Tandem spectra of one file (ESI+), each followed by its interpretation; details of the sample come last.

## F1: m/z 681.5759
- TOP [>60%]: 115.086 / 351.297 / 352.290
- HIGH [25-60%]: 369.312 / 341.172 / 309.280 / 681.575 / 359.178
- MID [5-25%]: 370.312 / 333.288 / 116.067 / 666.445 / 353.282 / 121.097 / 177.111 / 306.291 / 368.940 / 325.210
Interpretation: Likely formula C40H76N2O6 ([M+H]+, ion C40H77N2O6+). (p = 0.70). RT = 7.0 min.
Structure candidates for C40H76N2O6 [M+H]+, most likely first: CCCCCCCCCCCCCC(CC(=O)NC(CCCN)C(=O)O)OC(=O)C(O)CCCCCCCCC1CC1CCCCCC, p=0.37 | CCCCCCCCCCCCCC(CC(=O)NC(CCCN)C(=O)O)OC(=O)CC(O)CCCCCCCC1CC1CCCCCC, p=0.23 | not listed, p=0.40
Assigned peaks: 681.575: precursor | 370.312: C25H40NO+ | 353.282: C25H37O+ | 351.297: C21H39N2O2+ | 333.288: C21H37N2O+ | 325.210: C17H29N2O4+ | 309.280: C20H37O2+ | 121.097: C4H13N2O2+ | 115.086: C5H11N2O+

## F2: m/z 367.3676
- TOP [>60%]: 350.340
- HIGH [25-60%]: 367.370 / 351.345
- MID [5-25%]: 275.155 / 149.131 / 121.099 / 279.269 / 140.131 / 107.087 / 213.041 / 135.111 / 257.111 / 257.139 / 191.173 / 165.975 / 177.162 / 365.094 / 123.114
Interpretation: A weak lead: FA 19:1 amide of putrescine, C23H46N2O, [M+H]+. (p = 0.75). RT = 6.5 min.
Assigned peaks: 367.370: precursor | 350.340: C23H44NO+ loss of NH3 | 279.269: C19H35O+ loss of C4H12N2 | 177.162: C13H21+ | 149.131: C11H17+

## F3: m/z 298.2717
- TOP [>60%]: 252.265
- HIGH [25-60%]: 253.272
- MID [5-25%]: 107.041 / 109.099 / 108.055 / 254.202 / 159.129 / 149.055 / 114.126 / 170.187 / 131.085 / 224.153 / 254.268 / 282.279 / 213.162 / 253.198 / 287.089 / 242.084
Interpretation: Neutral losses: CH2O2 to 252.265. By mass alone: 114.126 C7H16N+. Formula: undetermined. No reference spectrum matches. RT = 5.7 min

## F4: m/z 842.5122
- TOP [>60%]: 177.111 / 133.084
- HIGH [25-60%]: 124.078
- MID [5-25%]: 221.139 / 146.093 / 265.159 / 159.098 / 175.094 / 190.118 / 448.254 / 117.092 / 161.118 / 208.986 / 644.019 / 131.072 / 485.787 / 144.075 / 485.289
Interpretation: By mass alone: 144.075 C5H10N3O2+, 117.092 C6H13O2+. Formula: undetermined. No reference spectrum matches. RT = 4.6 min

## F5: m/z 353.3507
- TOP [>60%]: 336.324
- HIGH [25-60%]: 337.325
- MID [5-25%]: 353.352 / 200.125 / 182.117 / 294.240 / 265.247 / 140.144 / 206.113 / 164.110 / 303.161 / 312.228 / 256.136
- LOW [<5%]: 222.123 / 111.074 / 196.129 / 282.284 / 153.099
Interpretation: Likely formula C22H44N2O ([M+H]+, ion C22H45N2O+). (p = 0.82). RT = 6.1 min.
Assigned peaks: 353.352: precursor | 336.324: C22H42NO+ loss of NH3 | 140.144: C9H18N+

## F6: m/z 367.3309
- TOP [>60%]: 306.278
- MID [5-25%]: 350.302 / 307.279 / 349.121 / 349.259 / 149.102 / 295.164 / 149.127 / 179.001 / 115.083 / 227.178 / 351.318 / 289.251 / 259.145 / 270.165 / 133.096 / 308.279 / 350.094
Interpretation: Best ion formula, uncertain: C22H43N2O2+. (p = 0.64). RT = 5.8 min.
Structure candidates, most likely first: N-[2-(2-hydroxyethylamino)ethyl]octadeca-9,12-dienamide, CCCCCC=CCC=CCCCCCCCC(=O)NCCNCCO as [M+H]+, p=0.17 | CCCCCCC(O)CC=CCCCCCCCC(=O)NCCNCCO as [M+H-H2O]+, p=0.11 | not listed, p=0.72
Assigned peaks: 350.302: C22H40NO2+ loss of NH3 | 306.278: C20H36NO+ loss of C2H7NO | 289.251: C20H33O+ loss of C2H10N2O | 149.127: C6H17N2O2+ | 133.096: C5H13N2O2+

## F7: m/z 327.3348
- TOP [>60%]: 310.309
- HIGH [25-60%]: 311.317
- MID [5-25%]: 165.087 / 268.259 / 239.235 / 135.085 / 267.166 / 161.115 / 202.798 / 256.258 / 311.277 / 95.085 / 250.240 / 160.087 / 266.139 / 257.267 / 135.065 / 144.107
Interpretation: Likely formula C20H42N2O ([M+H]+, ion C20H43N2O+). (p = 0.89). RT = 6.0 min.
Structure candidates for C20H42N2O [M+H]+, most likely first: N-(2-aminoethyl)octadecanamide, CCCCCCCCCCCCCCCCCC(=O)NCCN, p=0.15 | palmitoylputrescine, CCCCCCCCCCCCCCCC(=O)NCCCCN, p=0.14 | 4-amino-N-hexadecylbutanamide, CCCCCCCCCCCCCCCCNC(=O)CCCN, p=0.04 | not listed, p=0.67
Assigned peaks: 310.309: C20H40NO+ loss of NH3 | 239.235: C16H31O+ loss of C4H12N2 | 95.085: C7H11+

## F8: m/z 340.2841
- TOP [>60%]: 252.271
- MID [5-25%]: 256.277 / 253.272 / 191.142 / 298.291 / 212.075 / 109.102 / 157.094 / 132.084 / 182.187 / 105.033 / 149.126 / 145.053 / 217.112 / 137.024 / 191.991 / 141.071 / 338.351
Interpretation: Best ion formula, uncertain: C20H38NO3+. RT = 6.9 min

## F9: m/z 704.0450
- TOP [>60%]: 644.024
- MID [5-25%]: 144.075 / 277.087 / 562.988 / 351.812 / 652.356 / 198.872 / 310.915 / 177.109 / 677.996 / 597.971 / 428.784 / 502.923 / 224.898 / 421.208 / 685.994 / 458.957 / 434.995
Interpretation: Neutral losses: C2H4O2 to 644.024. By mass alone: 144.075 C5H10N3O2+. Formula: undetermined. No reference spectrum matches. RT = 4.9 min

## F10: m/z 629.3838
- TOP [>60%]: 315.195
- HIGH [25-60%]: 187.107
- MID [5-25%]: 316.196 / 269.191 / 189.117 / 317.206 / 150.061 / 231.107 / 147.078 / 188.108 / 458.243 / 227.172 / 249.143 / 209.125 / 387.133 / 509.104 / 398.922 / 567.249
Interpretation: The ion is C40H53O6+. A better scan would help confirm this. (p = 0.94). RT = 5.9 min.
Assigned peaks: 315.195: C20H27O3+ | 269.191: C19H25O+

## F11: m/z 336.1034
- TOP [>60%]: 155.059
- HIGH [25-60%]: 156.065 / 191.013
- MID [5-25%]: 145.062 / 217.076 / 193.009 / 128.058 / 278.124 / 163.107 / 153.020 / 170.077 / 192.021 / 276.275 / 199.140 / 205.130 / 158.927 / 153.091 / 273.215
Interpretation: Formula candidates: C11H18N3O9+ (score 0.10, explains 63%). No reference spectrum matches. RT = 6.1 min

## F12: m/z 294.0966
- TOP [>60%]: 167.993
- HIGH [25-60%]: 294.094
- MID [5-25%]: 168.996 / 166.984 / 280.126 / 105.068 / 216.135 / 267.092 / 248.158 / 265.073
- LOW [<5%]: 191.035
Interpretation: Formula candidates: C14H16NO6+ (score 0.53, explains 41%). The first would be C14H15NO6 as [M+H]+. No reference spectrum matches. RT = 7.0 min

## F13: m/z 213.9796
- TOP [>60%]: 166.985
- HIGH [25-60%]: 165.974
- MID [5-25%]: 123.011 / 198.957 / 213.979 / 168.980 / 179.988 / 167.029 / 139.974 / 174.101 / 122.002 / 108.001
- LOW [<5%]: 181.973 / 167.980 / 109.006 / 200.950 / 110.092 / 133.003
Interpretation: Reads as inorganic or metal-containing ion. (p = 0.80). RT = 5.6 min

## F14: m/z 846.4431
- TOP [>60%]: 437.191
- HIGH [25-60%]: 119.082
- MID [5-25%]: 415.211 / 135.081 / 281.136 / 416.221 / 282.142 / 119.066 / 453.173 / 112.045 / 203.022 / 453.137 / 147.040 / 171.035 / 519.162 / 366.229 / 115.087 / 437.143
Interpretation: By mass alone: 135.081 C9H11O+, 115.087 C5H11N2O+. Formula: undetermined. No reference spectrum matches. RT = 5.4 min

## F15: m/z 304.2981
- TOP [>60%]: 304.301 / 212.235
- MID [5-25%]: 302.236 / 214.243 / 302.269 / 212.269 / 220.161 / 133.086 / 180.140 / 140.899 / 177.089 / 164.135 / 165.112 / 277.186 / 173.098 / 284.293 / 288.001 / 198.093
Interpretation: Best ion formula, uncertain: C21H38N+. Much of the strong signal is not assigned to this ion. RT = 6.0 min

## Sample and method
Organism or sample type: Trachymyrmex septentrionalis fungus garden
Mass spectrometer: maXis
Study design: Fungus gardens of the ant Trachymyrmex septentrionalis were extracted and profiled by LC-MS/MS for metabolomics. Samples are numbered fungus garden extracts with no explicit treatment groups, alongside methanol blanks and standard mixes.
This injection: extract: DCM:MeOH 2:1; material: fungus garden; method: C18 UHPLC, maXis Q-TOF ESI
Dataset: 20180213 NSF FGA metadata MassIVE
MassIVE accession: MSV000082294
